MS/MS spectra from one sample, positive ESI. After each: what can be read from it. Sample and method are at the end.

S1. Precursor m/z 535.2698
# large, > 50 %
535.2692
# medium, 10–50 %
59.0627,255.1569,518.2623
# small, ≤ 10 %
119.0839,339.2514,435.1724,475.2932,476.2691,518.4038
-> Ion formula probably C30H40NaO7+. This scan alone may not settle the call. Retention time: 1.8 min.

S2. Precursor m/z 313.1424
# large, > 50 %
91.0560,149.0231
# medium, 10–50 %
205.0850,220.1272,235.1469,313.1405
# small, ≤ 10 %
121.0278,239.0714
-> Likely Benzyl butyl phthalate, CCCCOC(=O)c1ccccc1C(=O)OCc1ccccc1 or a close isomer (C19H20O4, [M+H]+). Likely class: Benzene and substituted derivatives. This scan alone may not settle the call. Retention time: 1.8 min.
Possible structures for C19H20O4 [M+H]+ (probability): Benzyl butyl phthalate, CCCCOC(=O)c1ccccc1C(=O)OCc1ccccc1, p=0.74; not listed, p=0.26
Peaks: 121.0278 C7H5O2+; 149.0231 C8H5O3+; 205.0850 C12H13O3+; 235.1469 C18H19+; 239.0714 C15H11O3+; 313.1405 precursor

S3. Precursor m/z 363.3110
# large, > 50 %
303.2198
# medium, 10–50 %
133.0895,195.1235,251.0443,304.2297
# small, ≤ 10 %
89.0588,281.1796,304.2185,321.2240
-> Ion formula probably C20H43O5+. Retention time: 1.8 min.

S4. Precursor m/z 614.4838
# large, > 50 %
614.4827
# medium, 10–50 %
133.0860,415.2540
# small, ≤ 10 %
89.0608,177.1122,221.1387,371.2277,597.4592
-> Likely formula C31H64O10 ([M+NH4]+, ion C31H68NO10+). Retention time: 1.8 min.
Possible structures for C31H64O10 [M+NH4]+ (probability): CCCCCCCCCCCCCOCCOCCOCCOCCOCCOCCOCCOCCOCCO, p=0.05; CCCCCCCC(CCCCC)OCCOCCOCCOCCOCCOCCOCCOCCOCCO, p=0.05; CCCCCCCCCCCC(C)OCCOCCOCCOCCOCCOCCOCCOCCOCCO (in silico), p=0.03; not listed, p=0.87
Peaks: 133.0860 C6H13O3+; 177.1122 C8H17O4+; 221.1387 C10H21O5+; 371.2277 C16H35O9+; 415.2540 C18H39O10+; 597.4592 C31H65O10+; 614.4827 precursor

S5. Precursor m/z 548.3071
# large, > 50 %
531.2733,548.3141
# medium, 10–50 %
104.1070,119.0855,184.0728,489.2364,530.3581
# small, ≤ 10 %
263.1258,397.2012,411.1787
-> Small ions: 119.0855 C9H11+, 104.1070 C5H14NO+. No confident formula. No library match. Retention time: 1.9 min.

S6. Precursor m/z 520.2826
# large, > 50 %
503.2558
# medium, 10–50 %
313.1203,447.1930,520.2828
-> Neutral losses: NH3 to 503.2558. Tentative formulas, best first: C28H43NO6P+, score 0.26; C30H38N3O5+, score 0.11. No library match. Retention time: 2.0 min.

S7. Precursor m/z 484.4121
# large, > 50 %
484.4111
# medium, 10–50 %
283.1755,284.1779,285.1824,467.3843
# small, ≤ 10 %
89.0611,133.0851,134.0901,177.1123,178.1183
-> Ion formula probably C25H56NO7+. The selected precursor is its M+2 isotope peak. Retention time: 2.0 min.

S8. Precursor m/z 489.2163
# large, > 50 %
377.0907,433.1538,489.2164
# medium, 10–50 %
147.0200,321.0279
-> Ion formula probably C23H39O7P2+. Another ion of the same compound would help confirm this. Retention time: 2.0 min.
Peaks: 147.0200 C5H8O3P+; 321.0279 C11H15O7P2+; 377.0907 C15H23O7P2+; 433.1538 C19H31O7P2+; 489.2164 precursor

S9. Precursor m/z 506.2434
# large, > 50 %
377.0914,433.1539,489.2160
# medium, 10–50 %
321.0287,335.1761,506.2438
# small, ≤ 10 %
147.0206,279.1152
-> Likely formula C23H38O7P2 ([M+NH4]+, ion C23H42NO7P2+). Retention time: 2.0 min.
Possible structures for C23H38O7P2 [M+NH4]+ (probability): CC(C)(C)c1cc(C(C)(C)C)c(OP2OCC3(CO2)COP(=O)(O)OC3)c(C(C)(C)C)c1 (in silico), p=0.18; not listed, p=0.82
Peaks: 147.0206 C5H8O3P+; 279.1152 C15H20O3P+; 321.0287 C11H15O7P2+; 377.0914 C15H23O7P2+; 433.1539 C19H31O7P2+; 489.2160 C23H39O7P2+; 506.2438 precursor

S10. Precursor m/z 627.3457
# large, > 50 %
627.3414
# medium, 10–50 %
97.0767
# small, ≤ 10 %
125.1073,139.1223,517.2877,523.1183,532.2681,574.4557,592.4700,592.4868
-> Small ions: 139.1223 C8H15N2+, 97.0767 C5H9N2+. No confident formula. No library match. Retention time: 2.0 min.

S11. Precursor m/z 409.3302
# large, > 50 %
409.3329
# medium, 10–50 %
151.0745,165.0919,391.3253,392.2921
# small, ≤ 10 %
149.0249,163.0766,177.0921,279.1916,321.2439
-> Ion formula probably C25H45O4+. Retention time: 2.1 min.

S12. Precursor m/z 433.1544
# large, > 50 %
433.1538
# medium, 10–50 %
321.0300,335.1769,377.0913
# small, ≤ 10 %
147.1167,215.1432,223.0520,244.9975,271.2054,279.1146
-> Ion formula probably C24H27NaO4P+. Another ion of the same compound would help confirm this. Retention time: 2.1 min.
Peaks: 147.1167 C11H15+; 215.1432 C15H19O+; 244.9975 C10H7NaO4P+; 321.0300 C16H11NaO4P+; 377.0913 C20H19NaO4P+; 433.1538 precursor

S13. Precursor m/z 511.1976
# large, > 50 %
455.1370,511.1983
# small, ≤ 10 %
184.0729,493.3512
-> Likely formula C23H38O7P2 ([M+Na]+, ion C23H38NaO7P2+). Another ion of the same compound would help confirm this. Retention time: 2.1 min.
Peaks: 184.0729 C9H12O4+•; 455.1370 C19H30NaO7P2+; 511.1983 precursor

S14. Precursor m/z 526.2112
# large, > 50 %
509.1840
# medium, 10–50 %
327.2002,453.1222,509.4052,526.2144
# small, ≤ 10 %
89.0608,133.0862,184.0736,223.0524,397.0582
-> Neutral losses: NH3 to 509.1840. Small ions: 133.0862 C6H13O3+. No confident formula. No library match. Retention time: 2.1 min.

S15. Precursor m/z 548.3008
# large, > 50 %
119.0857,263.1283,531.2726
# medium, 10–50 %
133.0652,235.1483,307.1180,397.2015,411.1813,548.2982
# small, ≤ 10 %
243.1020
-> Likely formula C33H38O6 ([M+NH4]+, ion C33H42NO6+). Retention time: 2.1 min.
Peaks: 119.0857 C9H11+; 133.0652 C9H9O+; 235.1483 C18H19+; 243.1020 C15H15O3+; 263.1283 C15H19O4+; 307.1180 C16H19O6+; 397.2015 C24H29O5+; 411.1813 C24H27O6+; 531.2726 C33H39O6+; 548.2982 precursor

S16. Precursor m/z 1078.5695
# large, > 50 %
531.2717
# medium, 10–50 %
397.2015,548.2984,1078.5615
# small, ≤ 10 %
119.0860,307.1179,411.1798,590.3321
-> Ion formula probably C66H80NO12+. Another ion of the same compound would help confirm this. Some main peaks are unassigned, so the spectrum may be mixed. Retention time: 2.1 min.

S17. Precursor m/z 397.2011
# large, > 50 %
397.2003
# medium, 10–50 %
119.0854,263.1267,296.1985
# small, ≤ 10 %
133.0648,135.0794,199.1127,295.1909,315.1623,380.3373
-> Ion formula probably C24H29O5+. Retention time: 2.1 min.
Possible structures for C24H30O6 [M+H-H2O]+ (probability): Dimethyldibenzylidene sorbitol, Cc1ccc(C2OC3COC(c4ccc(C)c(C)c4)OC3C(C(O)CO)O2)cc1C, p=0.17; not listed, p=0.83
Peaks: 119.0854 C9H11+; 133.0648 C9H9O+; 135.0794 C9H11O+; 199.1127 C14H15O+; 263.1267 C15H19O4+; 397.2003 precursor

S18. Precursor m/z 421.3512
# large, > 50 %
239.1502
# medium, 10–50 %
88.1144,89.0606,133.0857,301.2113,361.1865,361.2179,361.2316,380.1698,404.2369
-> Ion formula probably C23H49O6+. This scan alone may not settle the call. Retention time: 2.1 min.

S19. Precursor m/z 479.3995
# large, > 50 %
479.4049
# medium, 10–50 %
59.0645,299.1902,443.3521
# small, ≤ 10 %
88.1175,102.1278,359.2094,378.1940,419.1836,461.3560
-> Small ions: 102.1278 C6H16N+. No confident formula. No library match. Retention time: 2.1 min.

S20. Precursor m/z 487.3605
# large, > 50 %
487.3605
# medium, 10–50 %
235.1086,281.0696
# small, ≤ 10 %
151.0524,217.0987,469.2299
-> Composition C25H52NaO7+; not identified further. Another ion of the same compound would help confirm this. Retention time: 2.1 min.

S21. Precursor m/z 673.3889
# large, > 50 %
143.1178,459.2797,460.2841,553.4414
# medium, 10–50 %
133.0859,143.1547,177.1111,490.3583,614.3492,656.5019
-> Small ions: 143.1547 C8H19N2+. No confident formula. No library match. Retention time: 2.1 min.

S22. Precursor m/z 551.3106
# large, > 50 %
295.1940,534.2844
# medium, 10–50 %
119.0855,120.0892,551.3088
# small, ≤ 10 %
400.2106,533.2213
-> Neutral losses: NH3 to 534.2844. Small ions: 119.0855 C9H11+. No confident formula. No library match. Retention time: 2.2 min.

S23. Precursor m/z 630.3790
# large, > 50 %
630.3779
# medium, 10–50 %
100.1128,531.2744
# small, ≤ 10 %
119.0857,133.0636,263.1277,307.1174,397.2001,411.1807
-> Small ions: 119.0857 C9H11+, 100.1128 C6H14N+. No confident formula. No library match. Retention time: 2.2 min.

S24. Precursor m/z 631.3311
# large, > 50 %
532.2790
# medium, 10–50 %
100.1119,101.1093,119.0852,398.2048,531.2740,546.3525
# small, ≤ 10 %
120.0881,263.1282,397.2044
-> Small ions: 119.0852 C9H11+, 100.1119 C6H14N+. No confident formula. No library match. Retention time: 2.2 min.

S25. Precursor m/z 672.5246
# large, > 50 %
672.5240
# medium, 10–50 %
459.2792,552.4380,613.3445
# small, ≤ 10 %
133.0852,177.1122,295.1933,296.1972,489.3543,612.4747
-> Ion formula probably C34H74NO11+. Retention time: 2.2 min.
Peaks: 133.0852 C6H13O3+; 177.1122 C8H17O4+; 295.1933 C20H25NO+•; 296.1972 C17H28O4+•; 459.2792 C20H43O11+; 552.4380 C33H60O6+•; 672.5240 precursor

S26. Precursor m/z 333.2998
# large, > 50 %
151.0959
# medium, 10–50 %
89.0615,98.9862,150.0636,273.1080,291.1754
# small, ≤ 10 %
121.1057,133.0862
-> Composition C19H41O4+; not identified further. This scan alone may not settle the call. Retention time: 2.2 min.

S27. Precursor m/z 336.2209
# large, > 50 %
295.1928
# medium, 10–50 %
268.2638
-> Tentative formulas, best first: C16H34NO4S+, score 0.18. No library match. Retention time: 2.2 min.

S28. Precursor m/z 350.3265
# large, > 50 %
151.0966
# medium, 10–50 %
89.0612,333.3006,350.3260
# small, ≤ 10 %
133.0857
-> Tentatively 2-[2-(2-tridecoxyethoxy)ethoxy]ethanol, CCCCCCCCCCCCCOCCOCCOCCO or a related isomer (C19H40O4, [M+NH4]+). Retention time: 2.2 min.
Possible structures for C19H40O4 [M+NH4]+ (probability): 2-[2-(2-tridecoxyethoxy)ethoxy]ethanol, CCCCCCCCCCCCCOCCOCCOCCO, p=0.51; not listed, p=0.49
Peaks: 151.0966 C6H15O4+; 333.3006 C19H41O4+; 350.3260 precursor

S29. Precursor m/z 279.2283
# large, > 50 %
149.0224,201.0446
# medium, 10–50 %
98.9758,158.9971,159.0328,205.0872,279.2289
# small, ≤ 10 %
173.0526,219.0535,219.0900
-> Ion formula probably C16H32NaO2+. Another ion of the same compound would help confirm this. Some main peaks are unassigned, so the spectrum may be mixed. Retention time: 2.2 min.

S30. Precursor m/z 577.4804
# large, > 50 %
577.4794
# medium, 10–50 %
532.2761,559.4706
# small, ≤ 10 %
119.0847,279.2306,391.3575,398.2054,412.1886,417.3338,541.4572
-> Likely formula C36H64O5 ([M+H]+, ion C36H65O5+). This scan alone may not settle the call. Retention time: 2.2 min.
Peaks: 119.0847 C9H11+; 279.2306 C18H31O2+; 391.3575 C26H47O2+; 417.3338 C27H45O3+; 559.4706 C36H63O4+; 577.4794 precursor

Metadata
Sample origin: Homo sapiens
Material: plasma
Method: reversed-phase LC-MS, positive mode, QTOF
Treatment: rest
Clinical group: scleroderma with PAH
Title: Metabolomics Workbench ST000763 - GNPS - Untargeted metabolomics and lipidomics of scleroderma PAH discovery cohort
